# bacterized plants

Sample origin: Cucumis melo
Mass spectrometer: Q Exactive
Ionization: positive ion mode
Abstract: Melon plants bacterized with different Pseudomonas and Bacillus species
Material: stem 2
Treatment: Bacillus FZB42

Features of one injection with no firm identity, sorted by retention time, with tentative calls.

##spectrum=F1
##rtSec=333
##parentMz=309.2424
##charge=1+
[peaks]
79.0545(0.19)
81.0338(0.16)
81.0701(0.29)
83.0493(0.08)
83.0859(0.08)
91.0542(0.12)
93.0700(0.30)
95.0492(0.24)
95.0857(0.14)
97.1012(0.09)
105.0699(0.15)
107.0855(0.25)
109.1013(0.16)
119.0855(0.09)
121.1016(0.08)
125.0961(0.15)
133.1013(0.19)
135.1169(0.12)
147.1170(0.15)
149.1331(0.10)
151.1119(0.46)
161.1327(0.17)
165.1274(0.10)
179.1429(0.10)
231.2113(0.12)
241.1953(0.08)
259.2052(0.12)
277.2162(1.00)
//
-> Precursor loses CH4O to 277.2162. Fragments: 277.2162 C18H29O2+, 151.1119 C10H15O+, 93.0700 C7H9+, 81.0701 C6H9+. Likely the lipid FA 18:3;O methyl ester (C19H32O3, [M+H]+).

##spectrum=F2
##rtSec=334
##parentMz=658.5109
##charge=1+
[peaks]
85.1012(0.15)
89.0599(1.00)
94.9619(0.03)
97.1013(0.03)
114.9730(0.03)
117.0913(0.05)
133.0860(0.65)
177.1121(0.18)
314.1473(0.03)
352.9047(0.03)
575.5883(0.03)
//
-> Assigned ions: 177.1121 C8H17O4+, 133.0860 C6H13O3+, 89.0599 C4H9O2+, 85.1012 C6H13+. Likely formula C33H68O11 ([M+NH4]+, ion C33H72NO11+).
Possible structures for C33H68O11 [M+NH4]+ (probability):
  C13-Alcohol-10-ethoxylate, CCCCCCCCCCCCCOCCOCCOCCOCCOCCOCCOCCOCCOCCOCCO: 0.23
  CCCCCCCCCCCC(C)OCCOCCOCCOCCOCCOCCOCCOCCOCCOCCO: 0.20
  CC(C)CCCCCCCCCCOCCOCCOCCOCCOCCOCCOCCOCCOCCOCCO: 0.05
  none of these: 0.52

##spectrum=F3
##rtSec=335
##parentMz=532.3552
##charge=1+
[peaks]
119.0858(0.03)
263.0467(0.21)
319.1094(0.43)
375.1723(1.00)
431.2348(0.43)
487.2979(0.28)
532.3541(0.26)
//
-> Precursor loses C2H7N to 487.2979. Ranked ion formulas (unconfirmed): C31H51NO4P+, score 0.41.

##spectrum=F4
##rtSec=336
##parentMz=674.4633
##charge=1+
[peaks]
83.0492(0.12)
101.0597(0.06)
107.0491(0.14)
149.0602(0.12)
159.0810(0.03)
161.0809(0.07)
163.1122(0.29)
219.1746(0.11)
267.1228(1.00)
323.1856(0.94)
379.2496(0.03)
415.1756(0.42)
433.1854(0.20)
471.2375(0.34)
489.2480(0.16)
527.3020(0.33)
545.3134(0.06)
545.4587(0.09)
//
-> Fragment formulas: 323.1856 C18H27O5+, 267.1228 C14H19O5+, 163.1122 C11H15O+. [M+NH4]+ of C39H60O8, probably CC(C)(C)c1cc(CCC(=O)OCC(CO)(CO)COC(=O)CCc2cc(C(C)(C)C)c(O)c(C(C)(C)C)c2)cc(C(C)(C)C)c1O.
Possible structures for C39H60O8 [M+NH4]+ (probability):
  CC(C)(C)c1cc(CCC(=O)OCC(CO)(CO)COC(=O)CCc2cc(C(C)(C)C)c(O)c(C(C)(C)C)c2)cc(C(C)(C)C)c1O: 0.77
  none of these: 0.23

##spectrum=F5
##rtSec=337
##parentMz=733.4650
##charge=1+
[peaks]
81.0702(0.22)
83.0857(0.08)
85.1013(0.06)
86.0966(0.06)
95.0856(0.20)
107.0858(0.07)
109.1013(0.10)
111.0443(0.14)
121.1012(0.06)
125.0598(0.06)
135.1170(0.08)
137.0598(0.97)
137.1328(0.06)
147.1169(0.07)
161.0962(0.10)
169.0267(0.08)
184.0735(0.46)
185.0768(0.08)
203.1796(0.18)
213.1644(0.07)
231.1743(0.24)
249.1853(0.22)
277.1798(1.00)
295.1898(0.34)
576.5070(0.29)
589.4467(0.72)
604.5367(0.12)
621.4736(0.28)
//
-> By mass alone: 147.1169 C11H15+, 135.1170 C10H15+, 111.0443 C6H7O2+, 109.1013 C8H13+, 107.0858 C8H11+, 95.0856 C7H11+, 83.0857 C6H11+, 81.0702 C6H9+. Ranked ion formulas (unconfirmed): C40H65N2O10+, score 0.11.

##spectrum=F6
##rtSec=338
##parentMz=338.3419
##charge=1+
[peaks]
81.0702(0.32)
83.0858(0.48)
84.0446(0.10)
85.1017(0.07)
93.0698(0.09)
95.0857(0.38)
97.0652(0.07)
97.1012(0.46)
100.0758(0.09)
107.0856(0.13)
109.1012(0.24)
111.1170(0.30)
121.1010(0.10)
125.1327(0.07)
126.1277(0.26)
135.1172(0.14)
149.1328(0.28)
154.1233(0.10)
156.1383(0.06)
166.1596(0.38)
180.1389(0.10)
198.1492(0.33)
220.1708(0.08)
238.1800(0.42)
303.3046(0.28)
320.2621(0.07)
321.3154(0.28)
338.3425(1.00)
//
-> Precursor loses NH3 to 321.3154, H2O + NH3 to 303.3046. Likely formula C22H43NO ([M+H]+, ion C22H44NO+). This scan alone may not settle the call.

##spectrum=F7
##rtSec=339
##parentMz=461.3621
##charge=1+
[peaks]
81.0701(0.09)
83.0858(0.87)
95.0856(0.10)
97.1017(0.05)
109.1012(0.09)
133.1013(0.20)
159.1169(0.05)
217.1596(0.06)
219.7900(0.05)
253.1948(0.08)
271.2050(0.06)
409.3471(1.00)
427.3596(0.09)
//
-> Fragments: 133.1013 C10H13+, 95.0856 C7H11+, 83.0858 C6H11+, 81.0701 C6H9+. Composition C29H49O4+; not identified further.

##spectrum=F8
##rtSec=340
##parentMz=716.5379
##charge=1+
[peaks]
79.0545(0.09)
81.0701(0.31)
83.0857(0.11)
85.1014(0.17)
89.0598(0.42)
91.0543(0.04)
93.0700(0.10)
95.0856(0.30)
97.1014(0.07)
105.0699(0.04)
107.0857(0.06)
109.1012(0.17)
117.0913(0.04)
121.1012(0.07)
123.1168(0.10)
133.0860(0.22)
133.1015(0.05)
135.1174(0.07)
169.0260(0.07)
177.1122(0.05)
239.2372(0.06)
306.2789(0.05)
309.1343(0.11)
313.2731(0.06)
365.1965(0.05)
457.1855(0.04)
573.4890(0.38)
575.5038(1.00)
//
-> By mass alone: 133.0860 C6H13O3+, 109.1012 C8H13+, 95.0856 C7H11+, 93.0700 C7H9+, 89.0598 C4H9O2+, 85.1014 C6H13+, 83.0857 C6H11+, 81.0701 C6H9+. Commonly read as 133.0860 (polyethylene glycol unit), 89.0598 (polyethylene glycol unit), though other structures fit.

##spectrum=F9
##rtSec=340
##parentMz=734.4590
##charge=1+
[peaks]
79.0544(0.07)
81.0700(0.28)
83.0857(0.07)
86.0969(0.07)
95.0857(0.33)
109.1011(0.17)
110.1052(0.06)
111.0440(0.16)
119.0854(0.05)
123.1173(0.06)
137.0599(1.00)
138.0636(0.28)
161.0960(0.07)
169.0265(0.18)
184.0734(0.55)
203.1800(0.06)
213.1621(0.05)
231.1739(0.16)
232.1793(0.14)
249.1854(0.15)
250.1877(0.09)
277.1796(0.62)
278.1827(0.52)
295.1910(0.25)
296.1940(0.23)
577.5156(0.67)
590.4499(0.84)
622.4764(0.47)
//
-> By mass alone: 123.1173 C9H15+, 111.0440 C6H7O2+, 109.1011 C8H13+, 95.0857 C7H11+, 86.0969 C5H12N+, 83.0857 C6H11+, 81.0700 C6H9+, 79.0544 C6H7+.

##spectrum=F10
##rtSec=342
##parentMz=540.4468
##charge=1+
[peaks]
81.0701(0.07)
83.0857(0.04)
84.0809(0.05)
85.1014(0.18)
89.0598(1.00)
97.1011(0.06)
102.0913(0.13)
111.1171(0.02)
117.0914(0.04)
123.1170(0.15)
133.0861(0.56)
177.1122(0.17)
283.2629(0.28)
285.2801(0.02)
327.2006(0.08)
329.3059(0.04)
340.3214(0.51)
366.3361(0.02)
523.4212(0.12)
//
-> Precursor loses NH3 to 523.4212. Main product ions: 283.2629 C18H35O2+, 85.1014 C6H13+. [M+NH4]+ of C28H58O8; a weak lead is CCCCCCCCCCCCCCOCCOCCOCCOCCOCCOCCOCCO or something close to it.
Possible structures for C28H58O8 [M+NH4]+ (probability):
  CCCCCCCCCCCCCCOCCOCCOCCOCCOCCOCCOCCO: 0.54
  none of these: 0.46

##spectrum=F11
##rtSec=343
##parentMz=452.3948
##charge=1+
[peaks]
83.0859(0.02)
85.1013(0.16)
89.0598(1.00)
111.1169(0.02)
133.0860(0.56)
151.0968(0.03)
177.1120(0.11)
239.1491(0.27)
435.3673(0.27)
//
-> Precursor loses NH3 to 435.3673. Fragments: 435.3673 C24H51O6+, 239.1491 C10H23O6+. [M+NH4]+ of C24H50O6; probably CCCCCCCCCCCCCCOCCOCCOCCOCCOCCO or a near isomer.
Possible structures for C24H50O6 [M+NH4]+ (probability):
  CCCCCCCCCCCCCCOCCOCCOCCOCCOCCO: 0.73
  none of these: 0.27

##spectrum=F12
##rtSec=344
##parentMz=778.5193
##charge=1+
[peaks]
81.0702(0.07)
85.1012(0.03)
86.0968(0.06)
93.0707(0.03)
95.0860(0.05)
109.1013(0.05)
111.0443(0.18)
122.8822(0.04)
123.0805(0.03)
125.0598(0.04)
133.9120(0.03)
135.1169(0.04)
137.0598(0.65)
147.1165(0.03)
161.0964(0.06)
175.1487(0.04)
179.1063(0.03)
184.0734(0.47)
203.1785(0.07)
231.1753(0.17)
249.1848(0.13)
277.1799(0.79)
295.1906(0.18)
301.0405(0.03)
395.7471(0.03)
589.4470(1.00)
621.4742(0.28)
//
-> By mass alone: 111.0443 C6H7O2+, 86.0968 C5H12N+, 81.0702 C6H9+.

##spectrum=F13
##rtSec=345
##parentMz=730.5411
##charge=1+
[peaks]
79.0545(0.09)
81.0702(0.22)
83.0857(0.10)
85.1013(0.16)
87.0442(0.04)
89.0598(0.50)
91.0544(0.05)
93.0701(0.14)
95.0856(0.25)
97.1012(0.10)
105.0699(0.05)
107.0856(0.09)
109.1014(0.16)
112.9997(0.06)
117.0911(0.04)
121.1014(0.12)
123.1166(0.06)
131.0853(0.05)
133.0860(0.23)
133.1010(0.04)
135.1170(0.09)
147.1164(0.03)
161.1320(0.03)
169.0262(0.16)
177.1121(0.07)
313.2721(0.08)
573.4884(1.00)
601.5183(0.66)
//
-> Ion formula probably C40H77NO8P+. This scan alone may not settle the call.

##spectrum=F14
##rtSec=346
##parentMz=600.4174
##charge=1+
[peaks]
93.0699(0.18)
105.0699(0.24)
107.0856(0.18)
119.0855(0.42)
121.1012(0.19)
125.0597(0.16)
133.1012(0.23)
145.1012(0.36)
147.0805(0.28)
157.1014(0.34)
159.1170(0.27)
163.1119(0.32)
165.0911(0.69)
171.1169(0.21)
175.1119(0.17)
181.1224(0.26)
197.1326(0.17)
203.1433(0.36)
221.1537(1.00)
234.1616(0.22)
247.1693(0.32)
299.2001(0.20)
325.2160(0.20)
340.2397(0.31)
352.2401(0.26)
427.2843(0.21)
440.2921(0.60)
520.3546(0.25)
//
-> By mass alone: 171.1169 C13H15+, 163.1119 C11H15O+, 159.1170 C12H15+, 157.1014 C12H13+, 145.1012 C11H13+, 133.1012 C10H13+, 119.0855 C9H11+, 105.0699 C8H9+. Ranked ion formulas (unconfirmed): C36H59NO4P+, score 0.16.

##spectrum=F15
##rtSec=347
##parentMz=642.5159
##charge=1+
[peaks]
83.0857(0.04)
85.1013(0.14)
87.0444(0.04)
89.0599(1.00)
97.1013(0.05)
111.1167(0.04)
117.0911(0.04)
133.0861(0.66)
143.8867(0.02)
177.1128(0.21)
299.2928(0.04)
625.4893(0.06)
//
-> Fragment formulas: 133.0861 C6H13O3+, 89.0599 C4H9O2+. [M+NH4]+ of C33H68O10; a weak lead is CCCCCCCCCCCCCCCOCCOCCOCCOCCOCCOCCOCCOCCOCCO or something close to it. Likely class: Organooxygen compounds.
Possible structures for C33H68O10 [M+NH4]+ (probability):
  CCCCCCCCCCCCCCCOCCOCCOCCOCCOCCOCCOCCOCCOCCO: 0.51
  none of these: 0.49
